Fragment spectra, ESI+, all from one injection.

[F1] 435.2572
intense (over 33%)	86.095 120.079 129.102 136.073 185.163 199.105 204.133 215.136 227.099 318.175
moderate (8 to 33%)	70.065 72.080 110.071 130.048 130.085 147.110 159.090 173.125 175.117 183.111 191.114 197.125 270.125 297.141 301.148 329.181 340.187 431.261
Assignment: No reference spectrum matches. No formula scored well. By mass alone: 86.095 C5H12N+, 72.080 C4H10N+, 70.065 C4H8N+. Possible markers: 86.095 (leucine or isoleucine immonium), 70.065 (proline immonium). It comes off at 181 s.

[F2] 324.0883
intense (over 33%)	107.047 [C7H7O+]
moderate (8 to 33%)	110.069 120.079 203.023 218.046 [C8H12NO4S+ (C7H6O lost)]
faint (up to 8%)	72.079 79.055 [C6H7+] 84.079 86.095 [C5H12N+] 108.050 115.048 129.098 130.059 130.086 132.078 [C9H10N+ (C6H8O5S lost)] 137.080 147.111 158.085 159.086 170.058 175.119 187.086 202.013 204.135 217.037 219.048 228.100 243.124
Assignment: Tentative composition C15H18NO5S+. It comes off at 182 s.

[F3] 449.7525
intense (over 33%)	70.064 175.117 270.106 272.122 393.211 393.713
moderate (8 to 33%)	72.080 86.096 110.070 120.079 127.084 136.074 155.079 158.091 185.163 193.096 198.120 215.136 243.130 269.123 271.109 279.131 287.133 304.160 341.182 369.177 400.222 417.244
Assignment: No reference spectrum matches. No formula scored well. By mass alone: 86.096 C5H12N+, 72.080 C4H10N+, 70.064 C4H8N+. Possible markers: 86.096 (leucine or isoleucine immonium), 70.064 (proline immonium). It comes off at 179 s.

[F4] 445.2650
intense (over 33%)	86.095 [C5H12N+] 136.075 215.137 [C10H19N2O3+] 243.131 [C11H19N2O4+]
moderate (8 to 33%)	70.064 [C4H8N+] 72.080 [C4H10N+] 110.069 [C5H8N3+] 120.078 155.116 [C8H15N2O+] 167.091 171.148 [C9H19N2O+] 173.126 [C8H17N2O2+] 184.069 [C7H10N3O3+] 185.163 [C10H21N2O+] 187.104 [C8H15N2O3+] 195.086 [C8H11N4O2+] 197.127 [C10H17N2O2+] 199.177 [C11H23N2O+] 200.136 [C9H18N3O2+] 201.119 [C9H17N2O3+] 202.081 203.137 [C9H19N2O3+] 216.140 217.151 [C10H21N2O3+] 227.173 [C12H23N2O2+] 229.116 [C10H17N2O4+] 244.130 [C15H18NO2+] 269.158
Assignment: C20H37N4O7+; most likely C20H36N4O7 as [M+H]+. No structure assigned. It comes off at 181 s.

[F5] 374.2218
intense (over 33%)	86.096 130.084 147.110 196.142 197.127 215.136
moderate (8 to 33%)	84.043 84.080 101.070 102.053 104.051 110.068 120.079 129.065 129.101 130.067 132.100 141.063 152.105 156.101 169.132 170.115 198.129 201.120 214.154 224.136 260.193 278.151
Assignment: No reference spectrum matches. No formula scored well. By mass alone: 102.053 C4H8NO2+, 101.070 C4H9N2O+, 86.096 C5H12N+, 84.080 C5H10N+. Possible markers: 86.096 (leucine or isoleucine immonium). It comes off at 183 s.

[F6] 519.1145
intense (over 33%)	304.070 475.126
moderate (8 to 33%)	86.096 [C5H12N+] 120.079 129.100 130.049 [C5H8NO3+] 136.072 175.070 185.163 187.106 189.031 194.041 201.061 201.123 212.052 281.071 297.049 305.073 315.059 338.095 476.126
faint (up to 8%)	116.068 147.110 187.070 215.138 387.108 390.166 477.121
Assignment: C20H24N4NaO9S+; most likely C20H24N4O9S as [M+Na]+. No structure assigned. Likely class: Carboxylic acids and derivatives. This ion alone may not settle the call. It comes off at 178 s.

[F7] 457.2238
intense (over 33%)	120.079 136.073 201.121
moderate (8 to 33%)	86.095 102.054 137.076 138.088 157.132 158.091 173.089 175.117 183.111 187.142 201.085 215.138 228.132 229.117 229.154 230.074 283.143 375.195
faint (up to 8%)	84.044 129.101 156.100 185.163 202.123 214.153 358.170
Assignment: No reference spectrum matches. No formula scored well. By mass alone: 102.054 C4H8NO2+, 86.095 C5H12N+, 84.044 C4H6NO+. It comes off at 180 s.

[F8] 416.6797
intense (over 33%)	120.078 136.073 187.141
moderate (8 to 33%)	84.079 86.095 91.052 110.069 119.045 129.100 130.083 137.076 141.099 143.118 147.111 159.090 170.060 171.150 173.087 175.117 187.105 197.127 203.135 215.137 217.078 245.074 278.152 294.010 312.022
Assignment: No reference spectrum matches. No formula scored well. By mass alone: 86.095 C5H12N+, 84.079 C5H10N+. Possible markers: 86.095 (leucine or isoleucine immonium). It comes off at 178 s.

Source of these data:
Organism or sample type: Mus musculus
Mass spectrometer: impact
Preparation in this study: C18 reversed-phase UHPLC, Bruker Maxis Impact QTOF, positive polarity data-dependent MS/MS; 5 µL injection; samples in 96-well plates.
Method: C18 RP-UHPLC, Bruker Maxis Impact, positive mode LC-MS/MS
